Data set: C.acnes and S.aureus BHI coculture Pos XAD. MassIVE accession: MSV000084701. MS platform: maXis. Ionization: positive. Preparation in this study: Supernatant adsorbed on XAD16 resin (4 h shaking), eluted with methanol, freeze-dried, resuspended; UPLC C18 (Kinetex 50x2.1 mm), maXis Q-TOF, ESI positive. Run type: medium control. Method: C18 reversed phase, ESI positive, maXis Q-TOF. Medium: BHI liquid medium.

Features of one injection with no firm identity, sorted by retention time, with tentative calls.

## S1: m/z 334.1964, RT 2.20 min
tall, 50-100%: [187.1447 [C9H19N2O2+]]
medium, 10-50%: [101.0732 142.1232 [C8H16NO+] 188.1477]
short, 0-10%: [110.0714 120.0793 126.1304 129.1038 130.0514 143.1195 [C7H15N2O+] 155.0834 175.1200 185.0917 201.1251 [C9H17N2O3+] 203.1014 215.1406 [C10H19N2O3+] 244.1644]
Best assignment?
Likely formula C14H27N3O6 ([M+H]+, ion C14H28N3O6+). A better scan would help confirm this. Estimated probability 0.87.

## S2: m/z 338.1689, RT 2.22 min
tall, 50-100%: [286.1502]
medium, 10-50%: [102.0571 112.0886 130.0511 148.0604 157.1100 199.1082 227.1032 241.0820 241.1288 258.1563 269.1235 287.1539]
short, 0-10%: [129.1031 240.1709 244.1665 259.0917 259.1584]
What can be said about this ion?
Low-mass fragments fit 130.0511 C5H8NO3+, 129.1031 C6H13N2O+. No confident formula. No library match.

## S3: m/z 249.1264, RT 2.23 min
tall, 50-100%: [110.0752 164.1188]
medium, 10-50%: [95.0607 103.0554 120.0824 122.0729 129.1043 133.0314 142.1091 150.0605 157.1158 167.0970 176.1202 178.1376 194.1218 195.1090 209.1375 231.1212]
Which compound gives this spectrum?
Low-mass fragments fit 142.1091 C5H12N5+, 103.0554 C8H7+. No confident formula. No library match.

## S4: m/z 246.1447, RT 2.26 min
tall, 50-100%: [110.0272 141.1031 [C7H13N2O+] 166.0876 [C9H12NO2+]]
medium, 10-50%: [98.0243 [C4H4NO2+] 110.0715 [C5H8N3+] 112.0859 113.1090 116.0716 [C5H10NO2+] 120.0808 [C8H10N+] 124.0429 129.1021 [C6H13N2O+] 130.0883 142.1060 157.1096 164.1194 [C9H14N3+] 175.1179 209.1418 212.0925]
Which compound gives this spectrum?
Ion formula probably C10H20N3O4+. Estimated probability 0.55.

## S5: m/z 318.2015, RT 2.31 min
tall, 50-100%: [173.1305 185.1657 [C10H21N2O+]]
medium, 10-50%: [110.0724 [C5H8N3+] 128.1052 129.1038 [C6H13N2O+] 136.0784 158.0938 [C6H12N3O2+] 174.1320 197.1283 201.1235 [C9H17N2O3+] 215.1376 219.1346 [C9H19N2O4+] 231.1222]
short, 0-10%: [96.0476 120.0801 159.0802 186.1661 215.1106]
Which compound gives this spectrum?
Ion formula probably C14H28N3O5+. A better scan would help confirm this. Estimated probability 0.80.
Possible structures for C14H27N3O5 [M+H]+ (probability): Ser-Leu-Val, CC(C)CC(NC(=O)C(N)CO)C(=O)NC(C(=O)O)C(C)C 10%; Val-Leu-Ser, CC(C)CC(NC(=O)C(N)C(C)C)C(=O)NC(CO)C(=O)O 9%; Val-Ile-Ser, CCC(C)C(NC(=O)C(N)C(C)C)C(=O)NC(CO)C(=O)O 4%; Ile-Val-Ser, CCC(C)C(N)C(=O)NC(C(=O)NC(CO)C(=O)O)C(C)C 4%; Ser-Ile-Val, CCC(C)C(NC(=O)C(N)CO)C(=O)NC(C(=O)O)C(C)C 4%; something else 69%

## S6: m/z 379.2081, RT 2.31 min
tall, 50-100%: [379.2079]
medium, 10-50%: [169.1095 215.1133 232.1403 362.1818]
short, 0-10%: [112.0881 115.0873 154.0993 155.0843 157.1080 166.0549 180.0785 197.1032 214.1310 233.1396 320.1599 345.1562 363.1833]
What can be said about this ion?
Low-mass fragments fit 169.1095 C7H13N4O+, 115.0873 C5H11N2O+. No confident formula. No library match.

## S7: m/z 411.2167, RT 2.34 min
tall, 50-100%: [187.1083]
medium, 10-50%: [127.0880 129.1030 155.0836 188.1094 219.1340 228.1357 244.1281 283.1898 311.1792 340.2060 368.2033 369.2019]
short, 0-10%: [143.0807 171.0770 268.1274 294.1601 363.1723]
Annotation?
Low-mass fragments fit 171.0770 C7H11N2O3+, 129.1030 C6H13N2O+, 127.0880 C6H11N2O+. No confident formula. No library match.

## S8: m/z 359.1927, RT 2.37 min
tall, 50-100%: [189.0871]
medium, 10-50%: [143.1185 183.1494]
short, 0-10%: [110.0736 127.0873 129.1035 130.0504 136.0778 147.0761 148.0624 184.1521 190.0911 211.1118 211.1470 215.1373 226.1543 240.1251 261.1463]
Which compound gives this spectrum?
Low-mass fragments fit 143.1185 C7H15N2O+, 129.1035 C6H13N2O+. No confident formula. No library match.

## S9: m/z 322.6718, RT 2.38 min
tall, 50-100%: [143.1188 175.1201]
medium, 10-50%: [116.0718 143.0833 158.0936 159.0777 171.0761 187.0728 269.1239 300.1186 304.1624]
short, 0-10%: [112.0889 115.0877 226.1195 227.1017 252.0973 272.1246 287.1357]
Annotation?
Low-mass fragments fit 116.0718 C5H10NO2+, 115.0877 C5H11N2O+. No confident formula. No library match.

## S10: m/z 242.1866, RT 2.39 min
tall, 50-100%: [197.1652 [C11H21N2O+] 225.1603 [C12H21N2O2+]]
medium, 10-50%: [112.0772 [C6H10NO+] 113.1093 141.1030 [C7H13N2O+] 152.1445 [C10H18N+] 226.1631 242.1884 [C12H24N3O2+ precursor]]
short, 0-10%: [96.0824 113.0374 120.0831 124.0784 142.1053 169.0984 [C8H13N2O2+] 170.1060 180.1381 181.0985 198.1693]
Which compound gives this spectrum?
Likely formula C12H23N3O2 ([M+H]+, ion C12H24N3O2+). Estimated probability 0.85.
Possible structures for C12H23N3O2 [M+H]+ (probability): 3-(4-aminobutyl)-6-(2-methylpropyl)piperazine-2,5-dione, CC(C)CC1NC(=O)C(CCCCN)NC1=O 25%; 3-(4-aminobutyl)-6-[(2S)-butan-2-yl]piperazine-2,5-dione, CCC(C)C1NC(=O)C(CCCCN)NC1=O (in silico) 6%; something else 69%

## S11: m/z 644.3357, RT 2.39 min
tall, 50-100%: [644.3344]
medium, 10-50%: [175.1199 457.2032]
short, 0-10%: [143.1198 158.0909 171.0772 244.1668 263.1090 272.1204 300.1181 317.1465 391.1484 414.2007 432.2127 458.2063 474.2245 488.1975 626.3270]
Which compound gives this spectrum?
Low-mass fragments fit 171.0772 C7H11N2O3+. No confident formula. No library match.

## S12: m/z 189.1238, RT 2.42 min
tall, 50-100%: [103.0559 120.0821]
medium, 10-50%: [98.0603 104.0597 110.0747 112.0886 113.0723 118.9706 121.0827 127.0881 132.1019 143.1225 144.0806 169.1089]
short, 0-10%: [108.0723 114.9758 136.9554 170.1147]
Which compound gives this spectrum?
Ion formula probably C8H17N2O3+. A better scan would help confirm this.

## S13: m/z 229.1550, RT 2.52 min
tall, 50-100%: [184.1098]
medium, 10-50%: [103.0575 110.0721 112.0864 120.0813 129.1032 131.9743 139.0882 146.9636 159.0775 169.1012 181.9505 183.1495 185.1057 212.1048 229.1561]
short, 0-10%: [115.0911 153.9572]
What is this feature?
Low-mass fragments fit 159.0775 C6H11N2O3+, 129.1032 C6H13N2O+. Formula candidates: C11H21N2O3+ (46% of fragment height). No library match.

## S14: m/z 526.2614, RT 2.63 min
tall, 50-100%: [110.0732 227.1135 [C8H19O7+]]
medium, 10-50%: [156.0790 187.0725 [C7H11N2O4+] 209.1041 [C9H13N4O2+] 228.1163 244.1656 341.2170 [C11H29N6O6+] 437.2127 526.2623 [C22H36N7O8+ precursor]]
short, 0-10%: [159.0757 169.0620 [C7H9N2O3+] 181.1093 [C8H13N4O+] 247.1140 391.2081 409.2195 419.2043 [C19H27N6O5+] 508.2509]
Best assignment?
Tentatively CC(C)CC(NC(=O)CNC(=O)C(N)CCC(=O)O)C(=O)NC(Cc1cnc[nH]1)C(=O)NC(C)C(=O)O or a related isomer (C22H35N7O8, [M+H]+). Class: Polypeptides. Estimated probability 0.52.
Possible structures for C22H35N7O8 [M+H]+ (probability): CC(C)CC(NC(=O)CNC(=O)C(N)CCC(=O)O)C(=O)NC(Cc1cnc[nH]1)C(=O)NC(C)C(=O)O 24%; CCC(C)C(NC(=O)CNC(=O)C(N)CCC(=O)O)C(=O)NC(Cc1cnc[nH]1)C(=O)NC(C)C(=O)O (in silico) 3%; something else 73%

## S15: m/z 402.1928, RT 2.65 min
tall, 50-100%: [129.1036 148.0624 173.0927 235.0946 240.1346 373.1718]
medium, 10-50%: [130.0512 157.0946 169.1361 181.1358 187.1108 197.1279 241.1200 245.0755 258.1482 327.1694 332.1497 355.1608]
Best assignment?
Low-mass fragments fit 173.0927 C7H13N2O3+, 148.0624 C6H6N5+, 130.0512 C5H8NO3+, 129.1036 C6H13N2O+. No confident formula. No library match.

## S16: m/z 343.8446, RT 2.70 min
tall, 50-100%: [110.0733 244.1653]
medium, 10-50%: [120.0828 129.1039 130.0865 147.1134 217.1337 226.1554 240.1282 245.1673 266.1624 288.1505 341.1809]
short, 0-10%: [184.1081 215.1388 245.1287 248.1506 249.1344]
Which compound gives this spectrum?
No confident formula. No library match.

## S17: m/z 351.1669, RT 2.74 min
tall, 50-100%: [120.0824 [C8H10N+] 130.0513 [C5H8NO3+]]
medium, 10-50%: [147.0784 177.1027 [C10H13N2O+]]
short, 0-10%: [101.0755 102.0572 110.0733 121.0844 129.1028 131.0549 143.0797 159.0805 171.0788 175.1190 [C6H15N4O2+] 178.1059 205.0986 221.1299 294.1432]
Annotation?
Tentatively Gly-Phe-Gln, NCC(=O)NC(Cc1ccccc1)C(=O)NC(CCC(N)=O)C(=O)O or a related isomer (C16H22N4O5, [M+H]+). Estimated probability 0.69.
Possible structures for C16H22N4O5 [M+H]+ (probability): Gly-Phe-Gln, NCC(=O)NC(Cc1ccccc1)C(=O)NC(CCC(N)=O)C(=O)O 69%; something else 31%

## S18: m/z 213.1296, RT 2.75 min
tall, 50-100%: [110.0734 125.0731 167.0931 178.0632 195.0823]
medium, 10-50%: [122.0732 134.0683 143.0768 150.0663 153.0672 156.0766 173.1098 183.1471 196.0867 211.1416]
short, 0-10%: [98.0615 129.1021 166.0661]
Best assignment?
No confident formula. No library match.

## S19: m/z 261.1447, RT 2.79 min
tall, 50-100%: [110.0729]
medium, 10-50%: [120.0846 147.1136 [C6H15N2O2+] 197.1281 227.1145 244.1661]
short, 0-10%: [102.0574 111.0740 129.1049 132.1040 141.0688 143.1196 [C7H15N2O+] 156.0760 157.1351 [C8H17N2O+] 170.0936 181.1101 209.1013 223.1521]
Best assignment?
Likely formula C11H20N2O5 ([M+H]+, ion C11H21N2O5+). A better scan would help confirm this. Estimated probability 0.76.

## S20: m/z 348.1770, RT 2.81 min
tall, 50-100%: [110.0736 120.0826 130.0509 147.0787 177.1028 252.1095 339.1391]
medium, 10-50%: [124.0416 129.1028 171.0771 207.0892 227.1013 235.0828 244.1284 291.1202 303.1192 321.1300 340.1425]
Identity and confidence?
Low-mass fragments fit 171.0771 C7H11N2O3+, 130.0509 C5H8NO3+, 129.1028 C6H13N2O+. No confident formula. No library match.

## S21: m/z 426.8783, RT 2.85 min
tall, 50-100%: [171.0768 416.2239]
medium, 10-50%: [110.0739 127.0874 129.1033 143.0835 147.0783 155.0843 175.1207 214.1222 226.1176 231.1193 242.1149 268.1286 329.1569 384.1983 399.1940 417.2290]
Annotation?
Low-mass fragments fit 171.0768 C7H11N2O3+, 129.1033 C6H13N2O+, 127.0874 C6H11N2O+. No confident formula. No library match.

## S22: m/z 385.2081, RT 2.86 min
tall, 50-100%: [215.1395 [C10H19N2O3+]]
medium, 10-50%: [110.0746 112.0893 127.0875 [C6H11N2O+] 143.0822 [C6H11N2O2+] 155.0820 [C7H11N2O2+] 169.1330 171.0769 [C7H11N2O3+] 183.1484 187.1078 [C8H15N2O3+] 211.1551 231.1230 [C11H19O5+] 272.1674 274.1861]
short, 0-10%: [157.1099 [C6H13N4O+] 257.1662 [C16H21N2O+] 370.2449 385.2113 [C17H29N4O6+ precursor]]
What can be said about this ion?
Ion formula probably C17H29N4O6+. Estimated probability 0.56.

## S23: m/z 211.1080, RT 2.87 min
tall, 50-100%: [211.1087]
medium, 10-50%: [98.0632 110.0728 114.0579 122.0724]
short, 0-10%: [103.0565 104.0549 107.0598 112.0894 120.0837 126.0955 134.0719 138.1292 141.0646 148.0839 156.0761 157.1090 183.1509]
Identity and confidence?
Ion formula probably C10H15N2O3+. A better scan would help confirm this.

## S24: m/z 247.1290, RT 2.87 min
tall, 50-100%: [181.0981 [C9H13N2O2+]]
medium, 10-50%: [110.0717 116.0720 [C5H10NO2+] 120.0827 125.0733 132.1023 [C6H14NO2+] 141.1031 [C7H13N2O+] 156.1019 [C8H14NO2+] 170.0583 [C8H10O4+•] 182.1038]
short, 0-10%: [96.0836 113.1096 115.0526 130.0649 [C9H8N+] 143.1214 166.0836 184.1017 185.1003]
Identity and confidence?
Likely formula C10H18N2O5 ([M+H]+, ion C10H19N2O5+). A better scan would help confirm this. Estimated probability 0.87.

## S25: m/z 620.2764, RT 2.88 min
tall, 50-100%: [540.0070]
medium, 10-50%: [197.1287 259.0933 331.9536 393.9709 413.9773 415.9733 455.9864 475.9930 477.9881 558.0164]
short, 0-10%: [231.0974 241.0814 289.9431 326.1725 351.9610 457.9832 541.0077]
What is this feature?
Ion formula C25H42N5O13+; adduct and structure open. A better scan would help confirm this. Much of the strong signal is not assigned to this ion.
